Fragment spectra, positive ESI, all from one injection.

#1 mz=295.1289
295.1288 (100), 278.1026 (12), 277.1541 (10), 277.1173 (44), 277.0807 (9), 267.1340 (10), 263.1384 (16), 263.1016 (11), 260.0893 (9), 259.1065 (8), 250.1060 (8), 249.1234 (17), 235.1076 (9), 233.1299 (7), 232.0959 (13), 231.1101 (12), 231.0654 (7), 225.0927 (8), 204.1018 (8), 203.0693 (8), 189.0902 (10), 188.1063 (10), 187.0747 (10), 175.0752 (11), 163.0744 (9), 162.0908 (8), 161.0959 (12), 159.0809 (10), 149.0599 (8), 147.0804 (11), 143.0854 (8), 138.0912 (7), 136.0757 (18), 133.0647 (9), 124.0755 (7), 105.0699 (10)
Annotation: Ion C14H19N2O5+, likely [M+H]+ of C14H18N2O5; structure open. Confidence 0.78. tR 112 s.
Assigned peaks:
105.0699 C8H9+
124.0755 C7H10NO+
133.0647 C9H9O+
136.0757 C8H10NO+
138.0912 C8H12NO+
143.0854 C11H11+
147.0804 C10H11O+
149.0599 C9H9O2+
159.0809 C11H11O+
161.0959 C11H13O+
162.0908 C10H12NO+
175.0752 C11H11O2+
204.1018 C12H14NO2+ loss of C2H5NO3
231.0654 C13H11O4+ loss of CH8N2O
233.1299 C13H17N2O2+ loss of CH2O3
235.1076 C12H15N2O3+ loss of C2H4O2
249.1234 C13H17N2O3+ loss of CH2O2
267.1340 C13H19N2O4+ loss of CO
278.1026 C14H16NO5+ loss of NH3
295.1288 C14H19N2O5+ precursor

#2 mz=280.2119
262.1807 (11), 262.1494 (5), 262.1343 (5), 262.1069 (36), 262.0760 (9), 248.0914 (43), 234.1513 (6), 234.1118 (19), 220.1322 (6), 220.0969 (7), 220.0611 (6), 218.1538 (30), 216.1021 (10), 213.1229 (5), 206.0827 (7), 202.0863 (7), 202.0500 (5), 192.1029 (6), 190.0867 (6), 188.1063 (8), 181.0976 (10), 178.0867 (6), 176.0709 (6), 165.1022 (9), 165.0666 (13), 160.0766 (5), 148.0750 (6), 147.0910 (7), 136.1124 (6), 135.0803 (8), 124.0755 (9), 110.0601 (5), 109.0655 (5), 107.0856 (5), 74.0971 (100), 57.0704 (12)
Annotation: Tentative composition C13H30NO5+. This spectrum alone may not be enough to confirm it. tR 115 s.

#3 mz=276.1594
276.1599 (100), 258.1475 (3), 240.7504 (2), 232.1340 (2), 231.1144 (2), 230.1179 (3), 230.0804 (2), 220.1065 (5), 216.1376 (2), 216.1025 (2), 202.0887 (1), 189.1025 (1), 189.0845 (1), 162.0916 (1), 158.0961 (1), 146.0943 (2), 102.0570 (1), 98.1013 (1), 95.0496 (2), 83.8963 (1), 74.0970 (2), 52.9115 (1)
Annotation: Ion C16H22NO3+, likely [M+H]+ of C16H21NO3; structure open. tR 108 s.

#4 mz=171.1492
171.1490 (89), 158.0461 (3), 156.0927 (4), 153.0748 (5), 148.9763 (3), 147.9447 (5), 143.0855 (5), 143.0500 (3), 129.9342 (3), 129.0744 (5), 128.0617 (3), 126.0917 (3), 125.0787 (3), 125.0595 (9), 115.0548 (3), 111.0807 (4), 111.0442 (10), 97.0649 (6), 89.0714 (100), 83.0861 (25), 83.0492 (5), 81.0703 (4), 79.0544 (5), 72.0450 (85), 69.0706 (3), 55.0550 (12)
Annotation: Ion C9H19N2O+, likely [M+H]+ of C9H18N2O; structure open. Confidence 0.89. tR 106 s.
Structure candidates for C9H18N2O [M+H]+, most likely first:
3-Cyclohexyl-1,1-dimethylurea, CN(C)C(=O)NC1CCCCC1 (48%)
none of these (52%)
Assigned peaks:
55.0550 C4H7+
72.0450 C3H6NO+ loss of C6H13N
79.0544 C6H7+ loss of C3H12N2O
81.0703 C6H9+ loss of C3H10N2O
83.0492 C5H7O+ loss of C4H12N2
83.0861 C6H11+ loss of C3H8N2O
89.0714 C3H9N2O+ loss of C6H10
97.0649 C6H9O+ loss of C3H10N2
171.1490 C9H19N2O+ precursor

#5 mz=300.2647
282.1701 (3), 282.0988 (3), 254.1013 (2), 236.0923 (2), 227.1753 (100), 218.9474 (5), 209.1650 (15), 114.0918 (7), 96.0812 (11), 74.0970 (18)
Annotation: Tentative composition C16H34N3O2+. Confidence 0.67. tR 114 s.
Assigned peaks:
74.0970 C4H12N+
96.0812 C6H10N+
114.0918 C6H12NO+
227.1753 C12H23N2O2+ loss of C4H11N

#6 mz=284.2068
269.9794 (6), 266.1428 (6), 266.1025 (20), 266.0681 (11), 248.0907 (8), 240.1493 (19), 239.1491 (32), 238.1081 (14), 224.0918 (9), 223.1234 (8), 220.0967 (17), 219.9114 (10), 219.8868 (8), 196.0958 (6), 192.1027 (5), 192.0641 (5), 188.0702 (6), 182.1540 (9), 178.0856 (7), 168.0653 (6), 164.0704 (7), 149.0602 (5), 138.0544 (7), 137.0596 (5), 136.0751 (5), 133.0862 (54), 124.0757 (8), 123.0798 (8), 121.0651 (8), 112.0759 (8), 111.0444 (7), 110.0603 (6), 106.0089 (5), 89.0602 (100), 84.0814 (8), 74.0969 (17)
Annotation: Ion C12H30NO6+, likely [M+NH4]+ of C12H26O6; structure open. Confidence 0.79. tR 106 s.
Assigned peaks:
89.0602 C4H9O2+
111.0444 C6H7O2+
121.0651 C8H9O+
123.0798 C8H11O+
133.0862 C6H13O3+
137.0596 C8H9O2+
182.1540 C11H20NO+
239.1491 C10H23O6+ loss of C2H7N

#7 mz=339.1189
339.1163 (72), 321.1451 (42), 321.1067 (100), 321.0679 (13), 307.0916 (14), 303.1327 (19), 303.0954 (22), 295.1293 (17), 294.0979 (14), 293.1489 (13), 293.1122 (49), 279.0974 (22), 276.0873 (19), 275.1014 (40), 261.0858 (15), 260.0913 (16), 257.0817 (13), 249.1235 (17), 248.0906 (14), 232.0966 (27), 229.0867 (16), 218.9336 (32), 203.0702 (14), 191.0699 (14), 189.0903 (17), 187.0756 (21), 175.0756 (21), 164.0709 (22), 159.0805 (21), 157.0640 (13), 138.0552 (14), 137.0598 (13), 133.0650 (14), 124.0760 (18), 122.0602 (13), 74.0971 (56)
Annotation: Ion C15H19N2O7+, likely [M+H]+ of C15H18N2O7; structure open. A better scan would help confirm this. Confidence 0.78. tR 102 s.
Structure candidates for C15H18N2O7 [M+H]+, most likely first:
COc1cc(N2C(=O)NC(CCC(=O)O)C2=O)cc(OC)c1OC (15%)
none of these (85%)
Assigned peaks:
74.0971 C4H12N+
122.0602 C7H8NO+
124.0760 C7H10NO+
133.0650 C9H9O+
137.0598 C8H9O2+
138.0552 C7H8NO2+
159.0805 C11H11O+
164.0709 C9H10NO2+
175.0756 C11H11O2+
187.0756 C12H11O2+
191.0699 C11H11O3+
203.0702 C12H11O3+
229.0867 C14H13O3+
232.0966 C13H14NO3+
249.1235 C13H17N2O3+ loss of C2H2O4
261.0858 C10H15NO7+•
275.1014 C11H17NO7+•
276.0873 C14H14NO5+ loss of CH5NO2
279.0974 C13H15N2O5+ loss of C2H4O2
294.0979 C14H16NO6+ loss of CH3NO
295.1293 C14H19N2O5+ loss of CO2
339.1163 C15H19N2O7+ precursor

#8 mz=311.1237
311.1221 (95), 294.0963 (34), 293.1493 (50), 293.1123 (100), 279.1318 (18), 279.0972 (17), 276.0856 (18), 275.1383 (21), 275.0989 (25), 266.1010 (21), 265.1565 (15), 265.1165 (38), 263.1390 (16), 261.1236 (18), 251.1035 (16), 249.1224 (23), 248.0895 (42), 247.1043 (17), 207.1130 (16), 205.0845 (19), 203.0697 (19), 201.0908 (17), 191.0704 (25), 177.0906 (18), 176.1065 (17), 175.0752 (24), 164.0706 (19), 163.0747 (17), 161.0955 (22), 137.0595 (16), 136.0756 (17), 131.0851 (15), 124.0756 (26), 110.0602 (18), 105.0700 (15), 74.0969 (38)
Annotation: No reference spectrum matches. No formula scored well. Mass differences fit CH4O to 279.0972, C2H4O2 to 251.1035. By mass alone: 136.0756 C8H10NO+, 124.0756 C7H10NO+, 110.0602 C6H8NO+, 105.0700 C8H9+, 74.0969 C4H12N+. tR 111 s.

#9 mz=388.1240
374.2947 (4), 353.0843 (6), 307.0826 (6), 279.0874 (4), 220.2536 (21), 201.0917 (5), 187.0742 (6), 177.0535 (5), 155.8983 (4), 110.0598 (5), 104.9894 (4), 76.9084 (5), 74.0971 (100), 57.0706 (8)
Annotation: Tentative composition C16H22NO10+. Another ion of the same compound would help confirm this. Confidence 0.82. tR 108 s.
Assigned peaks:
57.0706 C4H9+
74.0971 C4H12N+
110.0598 C6H8NO+
201.0917 C13H13O2+
279.0874 C14H15O6+
307.0826 C15H15O7+ loss of CH7NO3

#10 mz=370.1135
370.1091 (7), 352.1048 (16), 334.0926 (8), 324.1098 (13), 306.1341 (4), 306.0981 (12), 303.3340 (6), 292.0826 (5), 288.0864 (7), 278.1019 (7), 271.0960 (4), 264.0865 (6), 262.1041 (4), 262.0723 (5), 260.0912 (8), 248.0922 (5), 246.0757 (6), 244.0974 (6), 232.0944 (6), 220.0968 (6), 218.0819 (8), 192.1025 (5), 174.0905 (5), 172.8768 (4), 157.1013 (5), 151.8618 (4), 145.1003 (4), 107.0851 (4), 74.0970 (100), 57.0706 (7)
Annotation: Ion C16H20NO9+, likely [M+H]+ of C16H19NO9; structure open. Confidence 0.73. tR 111 s.
Assigned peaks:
57.0706 C4H9+
74.0970 C4H12N+
107.0851 C8H11+
157.1013 C12H13+
192.1025 C11H14NO2+
218.0819 C12H12NO3+
220.0968 C12H14NO3+
244.0974 C14H14NO3+
248.0922 C13H14NO4+
262.0723 C13H12NO5+
264.0865 C13H14NO5+
288.0864 C15H14NO5+ loss of CH6O4
292.0826 C14H14NO6+ loss of C2H6O3
306.0981 C15H16NO6+ loss of CH2O2 + H2O
334.0926 C16H16NO7+ loss of 2 H2O

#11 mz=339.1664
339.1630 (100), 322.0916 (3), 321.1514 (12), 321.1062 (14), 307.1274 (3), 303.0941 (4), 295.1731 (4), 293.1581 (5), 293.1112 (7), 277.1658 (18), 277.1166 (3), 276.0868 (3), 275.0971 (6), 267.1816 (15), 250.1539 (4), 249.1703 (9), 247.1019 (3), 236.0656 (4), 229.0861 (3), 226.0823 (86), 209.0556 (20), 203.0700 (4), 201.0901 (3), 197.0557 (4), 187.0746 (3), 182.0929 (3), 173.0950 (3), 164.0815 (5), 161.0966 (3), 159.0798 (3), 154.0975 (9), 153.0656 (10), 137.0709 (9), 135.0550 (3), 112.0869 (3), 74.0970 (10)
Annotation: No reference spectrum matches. Candidate ion formulas, none certain: C15H23N4O5+ (48% of fragment height). By mass alone: 154.0975 C7H12N3O+, 137.0709 C7H9N2O+, 74.0970 C4H12N+. tR 110 s.

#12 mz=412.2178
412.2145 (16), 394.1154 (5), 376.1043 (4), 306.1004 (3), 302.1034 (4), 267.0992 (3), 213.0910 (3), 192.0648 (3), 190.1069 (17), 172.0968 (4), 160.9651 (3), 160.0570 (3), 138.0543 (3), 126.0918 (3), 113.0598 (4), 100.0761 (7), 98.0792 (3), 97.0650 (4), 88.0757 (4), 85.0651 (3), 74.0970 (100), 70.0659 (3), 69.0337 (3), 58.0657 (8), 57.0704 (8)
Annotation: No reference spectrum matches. Candidate ion formulas, none certain: C17H34NO10+ (66% of fragment height). Assuming C17H34NO10+: assigned ions: 190.1069 C8H16NO4+, 172.0968 C8H14NO3+, 97.0650 C6H9O+, 57.0704 C4H9+. tR 112 s.

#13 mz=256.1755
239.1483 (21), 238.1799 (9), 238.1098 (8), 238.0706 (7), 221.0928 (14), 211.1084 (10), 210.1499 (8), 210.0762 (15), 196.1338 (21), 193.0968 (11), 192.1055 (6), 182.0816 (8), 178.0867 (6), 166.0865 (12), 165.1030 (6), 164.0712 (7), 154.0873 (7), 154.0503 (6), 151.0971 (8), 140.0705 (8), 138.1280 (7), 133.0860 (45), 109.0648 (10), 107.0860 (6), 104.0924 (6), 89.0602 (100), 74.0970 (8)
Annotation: Tentatively pentaethylene glycol, OCCOCCOCCOCCOCCO (C10H22O6, [M+NH4]+). Confidence 0.57. tR 107 s.
Structure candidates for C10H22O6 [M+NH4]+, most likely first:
pentaethylene glycol, OCCOCCOCCOCCOCCO (57%)
none of these (43%)
Assigned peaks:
89.0602 C4H9O2+
107.0860 C8H11+
109.0648 C7H9O+
133.0860 C6H13O3+
151.0971 C6H15O4+
154.0873 C8H12NO2+

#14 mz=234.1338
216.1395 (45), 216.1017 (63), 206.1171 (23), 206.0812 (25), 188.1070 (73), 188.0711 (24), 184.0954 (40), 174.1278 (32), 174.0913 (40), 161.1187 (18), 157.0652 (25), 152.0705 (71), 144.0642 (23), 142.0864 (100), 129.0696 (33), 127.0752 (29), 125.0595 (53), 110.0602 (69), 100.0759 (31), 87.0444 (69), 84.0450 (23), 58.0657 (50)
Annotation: Tentative composition C10H20NO5+. A better scan would help confirm this. Confidence 0.77. tR 109 s.
Structure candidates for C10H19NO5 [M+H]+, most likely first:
COC(OC)C1(O)CC(C(C)C)OC(=O)N1 (12%)
N-(4-hydroxy-5,6-dimethoxy-2-methyloxan-3-yl)acetamide, COC1OC(C)C(NC(C)=O)C(O)C1OC (11%)
none of these (77%)
Assigned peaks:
58.0657 C3H8N+
84.0450 C4H6NO+
87.0444 C4H7O2+
100.0759 C5H10NO+
110.0602 C6H8NO+
125.0595 C7H9O2+
127.0752 C7H11O2+
142.0864 C7H12NO2+ loss of C3H8O3
152.0705 C8H10NO2+ loss of C2H10O3

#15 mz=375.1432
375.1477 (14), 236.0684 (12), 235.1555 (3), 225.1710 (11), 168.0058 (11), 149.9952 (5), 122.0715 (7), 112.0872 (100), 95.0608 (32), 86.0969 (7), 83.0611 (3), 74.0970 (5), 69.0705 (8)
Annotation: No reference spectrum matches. No formula scored well. By mass alone: 122.0715 C6H8N3+, 112.0872 C5H10N3+, 95.0608 C5H7N2+, 86.0969 C5H12N+, 74.0970 C4H12N+, 69.0705 C5H9+. tR 104 s.

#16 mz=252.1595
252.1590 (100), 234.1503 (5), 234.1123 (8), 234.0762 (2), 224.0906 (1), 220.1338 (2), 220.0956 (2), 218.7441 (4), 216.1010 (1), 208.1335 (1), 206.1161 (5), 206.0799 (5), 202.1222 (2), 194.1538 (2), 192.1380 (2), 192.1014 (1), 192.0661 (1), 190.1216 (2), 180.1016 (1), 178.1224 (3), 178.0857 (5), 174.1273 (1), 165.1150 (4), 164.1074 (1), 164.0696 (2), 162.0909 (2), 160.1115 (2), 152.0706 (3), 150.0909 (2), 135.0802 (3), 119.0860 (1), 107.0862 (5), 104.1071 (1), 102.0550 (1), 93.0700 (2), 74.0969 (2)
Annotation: Tentative composition C14H22NO3+. Confidence 0.77. tR 103 s.
Assigned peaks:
74.0969 C4H12N+
93.0700 C7H9+
102.0550 C4H8NO2+
104.1071 C5H14NO+
107.0862 C8H11+
119.0860 C9H11+
135.0802 C9H11O+
150.0909 C9H12NO+
152.0706 C8H10NO2+
162.0909 C10H12NO+ loss of C4H10O2
164.1074 C10H14NO+ loss of C4H8O2
165.1150 C10H15NO+•
174.1273 C12H16N+ loss of C2H6O3
178.1224 C11H16NO+ loss of C3H6O2
180.1016 C10H14NO2+ loss of C4H8O
192.1380 C12H18NO+ loss of C2H4O2
194.1538 C12H20NO+ loss of C2H2O2
202.1222 C13H16NO+ loss of CH6O2
208.1335 C12H18NO2+ loss of C2H4O
220.1338 C13H18NO2+ loss of CH4O
234.1503 C14H20NO2+ loss of H2O
252.1590 C14H22NO3+ precursor

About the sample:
Source given for the study: environmental samples
Acquired on: Q Exactive
Setting: CTD cast seawater
Material: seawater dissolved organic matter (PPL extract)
Method: LC-MS/MS positive mode, Q Exactive
Study: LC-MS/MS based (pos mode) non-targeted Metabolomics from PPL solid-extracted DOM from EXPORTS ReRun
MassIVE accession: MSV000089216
